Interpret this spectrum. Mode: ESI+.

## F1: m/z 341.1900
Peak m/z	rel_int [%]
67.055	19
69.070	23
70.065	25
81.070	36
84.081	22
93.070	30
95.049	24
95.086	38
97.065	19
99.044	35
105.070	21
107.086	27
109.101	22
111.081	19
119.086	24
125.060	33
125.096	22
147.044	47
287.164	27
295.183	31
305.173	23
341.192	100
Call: Neutral losses: CH2O2 to 295.183. Small ions: 119.086 C9H11+, 109.101 C8H13+, 107.086 C8H11+, 95.086 C7H11+, 93.070 C7H9+, 81.070 C6H9+, 70.065 C4H8N+, 69.070 C5H9+. Formula candidates: C17H29N2O3S+ (90% of fragment height). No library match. Retention time: 188 s.

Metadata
Organism: Mus musculus
Acquired on: Q Exactive
Preparation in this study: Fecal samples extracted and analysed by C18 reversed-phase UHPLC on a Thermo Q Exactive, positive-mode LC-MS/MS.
Method: C18 RP UHPLC, Q Exactive, positive mode
Latitude and longitude as deposited: 42.06 N, 87.67 W
Treatment: control (no sleep disruption)
Strain: C57BL/6N
Material: feces
Medium: regular chow diet
Time: before sleep disruption
Study: ONR MouseStudy
